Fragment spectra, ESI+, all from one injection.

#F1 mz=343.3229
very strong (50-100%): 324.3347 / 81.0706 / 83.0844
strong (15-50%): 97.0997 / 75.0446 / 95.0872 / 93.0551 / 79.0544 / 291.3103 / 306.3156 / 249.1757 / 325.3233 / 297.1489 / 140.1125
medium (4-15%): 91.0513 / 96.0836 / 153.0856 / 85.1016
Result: Small ions: 97.0997 C7H13+, 95.0872 C7H11+, 85.1016 C6H13+, 83.0844 C6H11+, 81.0706 C6H9+, 75.0446 C3H7O2+. tR 245 s.

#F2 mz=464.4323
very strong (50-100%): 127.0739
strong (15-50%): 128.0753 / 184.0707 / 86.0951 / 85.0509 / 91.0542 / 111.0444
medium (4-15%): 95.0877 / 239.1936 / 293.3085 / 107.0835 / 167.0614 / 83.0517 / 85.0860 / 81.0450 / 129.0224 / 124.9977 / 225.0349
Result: Small ions: 86.0951 C5H12N+. tR 245 s.

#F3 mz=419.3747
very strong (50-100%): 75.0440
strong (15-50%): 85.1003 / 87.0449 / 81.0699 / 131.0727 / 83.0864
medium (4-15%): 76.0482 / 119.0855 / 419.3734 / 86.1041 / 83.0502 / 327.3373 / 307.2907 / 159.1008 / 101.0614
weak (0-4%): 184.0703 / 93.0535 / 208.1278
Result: [M+H]+ of C24H50O5; a weak lead is 3-(2-hydroxy-3-octadecoxypropoxy)propane-1,2-diol, CCCCCCCCCCCCCCCCCCOCC(O)COCC(O)CO or something close to it. Likely class: Glycerolipids. This scan alone may not settle the call. tR 246 s.
Fragment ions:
- m/z 75.0440 C3H7O2+
- m/z 81.0699 C6H9+
- m/z 83.0502 C5H7O+
- m/z 83.0864 C6H11+
- m/z 85.1003 C6H13+
- m/z 87.0449 C4H7O2+
- m/z 101.0614 C5H9O2+
- m/z 119.0855 C9H11+
- m/z 159.1008 C8H15O3+
- m/z 419.3734 C24H51O5+ (precursor)
Structure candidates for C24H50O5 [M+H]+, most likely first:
- 3-(2-hydroxy-3-octadecoxypropoxy)propane-1,2-diol, CCCCCCCCCCCCCCCCCCOCC(O)COCC(O)CO 0.17
- CC(C)CCCCCCCCCCCCCCCOCC(O)COCC(O)CO 0.06
- not listed 0.77

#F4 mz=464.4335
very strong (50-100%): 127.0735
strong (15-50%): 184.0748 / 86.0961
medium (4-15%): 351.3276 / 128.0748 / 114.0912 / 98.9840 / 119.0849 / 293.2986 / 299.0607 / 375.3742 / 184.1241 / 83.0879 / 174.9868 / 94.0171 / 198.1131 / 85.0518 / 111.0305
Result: Small ions: 86.0961 C5H12N+. tR 246 s.

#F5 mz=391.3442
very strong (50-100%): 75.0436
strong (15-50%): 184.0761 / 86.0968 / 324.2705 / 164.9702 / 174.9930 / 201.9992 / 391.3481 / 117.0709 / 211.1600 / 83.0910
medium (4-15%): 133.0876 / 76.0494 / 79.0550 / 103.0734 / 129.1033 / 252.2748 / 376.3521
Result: Small ions: 86.0968 C5H12N+, 79.0550 C6H7+, 75.0436 C3H7O2+. tR 249 s.

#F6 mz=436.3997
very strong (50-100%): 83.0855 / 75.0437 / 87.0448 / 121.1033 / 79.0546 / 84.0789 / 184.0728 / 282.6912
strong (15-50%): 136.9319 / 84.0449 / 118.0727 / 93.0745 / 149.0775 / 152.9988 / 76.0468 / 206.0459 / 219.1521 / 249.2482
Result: Small ions: 87.0448 C4H7O2+, 83.0855 C6H11+, 75.0437 C3H7O2+. tR 254 s.

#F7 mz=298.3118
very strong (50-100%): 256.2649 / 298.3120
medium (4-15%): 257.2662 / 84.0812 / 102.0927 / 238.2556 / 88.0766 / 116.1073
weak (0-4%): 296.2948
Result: C19H40NO+; most likely C19H39NO as [M+H]+. No structure assigned. tR 257 s.
Fragment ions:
- m/z 84.0812 C5H10N+
- m/z 88.0766 C4H10NO+
- m/z 102.0927 C5H12NO+
- m/z 116.1073 C6H14NO+
- m/z 238.2556 C16H32N+
- m/z 256.2649 C16H34NO+
- m/z 298.3120 C19H40NO+ (precursor)

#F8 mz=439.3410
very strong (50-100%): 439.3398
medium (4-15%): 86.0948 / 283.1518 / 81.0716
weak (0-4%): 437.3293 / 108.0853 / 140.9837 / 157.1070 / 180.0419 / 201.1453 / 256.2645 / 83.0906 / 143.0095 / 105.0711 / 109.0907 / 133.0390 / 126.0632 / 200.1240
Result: Small ions: 86.0948 C5H12N+, 81.0716 C6H9+. Often a marker: 86.0948 (leucine or isoleucine immonium); isomers are possible. tR 260 s.

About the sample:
Organism or sample type: Mus musculus
Mass spectrometer: maXis
Title: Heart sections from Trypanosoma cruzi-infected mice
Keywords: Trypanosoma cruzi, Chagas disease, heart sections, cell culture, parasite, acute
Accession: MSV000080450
